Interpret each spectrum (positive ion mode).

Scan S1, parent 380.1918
intense: 173.081 [C8H13O4+ (*CCOC(=O)CCCCC(=O)O)], 217.107 [C10H17O5+ (*CCOCCOC(=O)CCCCC(=O)O)]
moderate: 111.044 [C6H7O2+], 155.070 [C8H11O3+]
faint: 83.049, 101.060 [C5H9O2+ (*CCCCC(=O)O)], 129.055 [C6H9O3+ (*C(=O)CCCCC(=O)O)], 235.118 [C10H19O6+ (*OCCOCCOC(=O)CCCCC(=O)O)], 345.157, 363.144
Annotation: Likely O=C(O)CCCCC(=O)OCCOCCOC(=O)CCCCC(=O)O (C16H26O9, [M+NH4]+). Likely class: Carboxylic acids and derivatives. Retention time: 5.5 min.
Candidates for C16H26O9 [M+NH4]+, with the chance of each: O=C(O)CCCCC(=O)OCCOCCOC(=O)CCCCC(=O)O 78%; not listed 22%

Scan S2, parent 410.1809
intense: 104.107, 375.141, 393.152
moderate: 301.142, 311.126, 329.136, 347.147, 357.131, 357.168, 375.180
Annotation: By mass alone: 104.107 C5H14NO+. Possible markers: 104.107 (choline). Retention time: 5.5 min.

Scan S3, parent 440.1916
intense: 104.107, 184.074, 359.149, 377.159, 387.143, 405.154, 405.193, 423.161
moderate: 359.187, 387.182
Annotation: Precursor loses H2O + NH3 to 405.154. By mass alone: 104.107 C5H14NO+. Possible markers: 104.107 (choline). Retention time: 5.6 min.

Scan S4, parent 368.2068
intense: 305.139 [C17H21O5+], 315.159 [C19H23O4+], 333.133, 333.170 [C19H25O5+], 351.144, 351.181 [C19H27O6+]
moderate: 259.133 [C16H19O3+], 287.128 [C17H19O4+], 287.164 [C18H23O3+], 315.123
Annotation: Likely formula C19H26O6 ([M+NH4]+, ion C19H30NO6+). Retention time: 5.7 min.

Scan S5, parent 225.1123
intense: 85.029 [C4H5O2+], 123.117 [C9H15+], 207.138
faint: 107.086 [C8H11+], 121.101 [C9H13+], 125.096 [C8H13O+], 151.075 [C9H11O2+], 165.091 [C10H13O2+], 167.107 [C10H15O2+], 207.102 [C12H15O3+]
Annotation: Likely formula C12H16O4 ([M+H]+, ion C12H17O4+). Retention time: 5.8 min.

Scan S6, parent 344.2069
intense: 207.102, 225.113 [C12H17O4+], 239.128 [C13H19O4+]
moderate: 125.096 [C8H13O+], 179.107 [C11H15O2+], 197.117 [C11H17O3+], 221.118, 281.139 [C15H21O5+], 309.133, 327.145
Annotation: Likely formula C17H26O6 ([M+NH4]+, ion C17H30NO6+). Retention time: 5.9 min.

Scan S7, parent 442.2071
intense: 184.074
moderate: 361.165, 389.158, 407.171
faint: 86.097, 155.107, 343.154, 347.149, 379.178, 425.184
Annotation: Precursor loses H2O + NH3 to 407.171. Formula candidates: C21H32NO9+ (62% of fragment height). Assuming C21H32NO9+: main product ions: 407.171 C21H27O8+, 361.165 C20H25O6+, 347.149 C19H23O6+, 343.154 C20H23O5+, 155.107 C9H15O2+. Retention time: 5.9 min.

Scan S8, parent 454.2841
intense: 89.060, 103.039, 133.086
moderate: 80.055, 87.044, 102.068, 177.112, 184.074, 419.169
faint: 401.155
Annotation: By mass alone: 133.086 C6H13O3+, 103.039 C4H7O3+, 89.060 C4H9O2+, 87.044 C4H7O2+. Possible markers: 133.086 (polyethylene glycol unit), 89.060 (polyethylene glycol unit). Retention time: 5.9 min.

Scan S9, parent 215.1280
intense: 133.101 [C10H13+], 215.128 [C11H19O4+ (precursor)]
moderate: 91.054 [C7H7+], 109.101 [C8H13+], 151.112 [C10H15O+], 161.096 [C11H13O+]
faint: 105.070 [C8H9+], 107.086 [C8H11+], 179.107 [C11H15O2+], 197.117 [C11H17O3+]
Annotation: A weak lead: FA 11:2;O2, C11H18O4, [M+H]+. Retention time: 5.9 min.

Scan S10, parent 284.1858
intense: 207.102 [C12H15O3+], 225.112 [C12H17O4+], 239.128 [C13H19O4+]
moderate: 125.096 [C8H13O+], 137.096 [C9H13O+], 165.091 [C10H13O2+], 179.107 [C11H15O2+], 221.118 [C13H17O3+], 249.112, 267.123
Annotation: Likely formula C15H22O4 ([M+NH4]+, ion C15H26NO4+). Retention time: 6.0 min.

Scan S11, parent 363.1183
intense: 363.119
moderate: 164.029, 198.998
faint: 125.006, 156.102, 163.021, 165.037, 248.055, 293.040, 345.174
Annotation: By mass alone: 156.102 C8H14NO2+. Retention time: 6.0 min.

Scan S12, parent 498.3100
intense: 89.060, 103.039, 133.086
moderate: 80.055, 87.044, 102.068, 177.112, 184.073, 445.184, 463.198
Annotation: By mass alone: 133.086 C6H13O3+, 103.039 C4H7O3+, 89.060 C4H9O2+, 87.044 C4H7O2+. Possible markers: 133.086 (polyethylene glycol unit), 89.060 (polyethylene glycol unit). Formula candidates: C23H48NO8S+ (65% of fragment height). Retention time: 6.1 min.

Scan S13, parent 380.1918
intense: 87.044 [C4H7O2+], 155.070 [C8H11O3+]
moderate: 105.055 [C4H9O3+], 173.081 [C8H13O4+], 191.091 [C8H15O5+], 259.118 [C12H19O6+], 345.169, 363.181
faint: 345.133, 363.143
Annotation: Tentatively CC(O)CC(=O)OC(C)CC(=O)OC(C)CC(=O)OC(C)CC(=O)O (C16H26O9, [M+NH4]+). Likely class: Carboxylic acids and derivatives. Retention time: 6.1 min.
Candidates for C16H26O9 [M+NH4]+, with the chance of each: CC(O)CC(=O)OC(C)CC(=O)OC(C)CC(=O)OC(C)CC(=O)O 69%; not listed 31%

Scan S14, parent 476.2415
intense: 104.107 [C5H14NO+], 184.074 [C5H15NO4P+]
moderate: 86.097 [C5H12N+], 210.149 [C12H20NO2+], 476.238 [C22H39NO8P+ (precursor)]
faint: 125.000 [C2H6O4P+], 204.115, 232.110 [C10H19NO3P+], 279.159 [C16H23O4+], 458.227
Annotation: A weak lead: LPC 14:4;O, C22H38NO8P, [M+H]+. Retention time: 6.2 min.

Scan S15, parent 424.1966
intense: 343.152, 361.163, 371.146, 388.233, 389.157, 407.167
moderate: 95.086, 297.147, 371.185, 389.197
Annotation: By mass alone: 95.086 C7H11+. Retention time: 6.2 min.

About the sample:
Source given for the study: Ocean Environmental Samples
Mass spectrometer: Q Exactive
Method: Q Exactive
Data set: 220420 EcoHABMBARI0421 EnvMetabOrbi
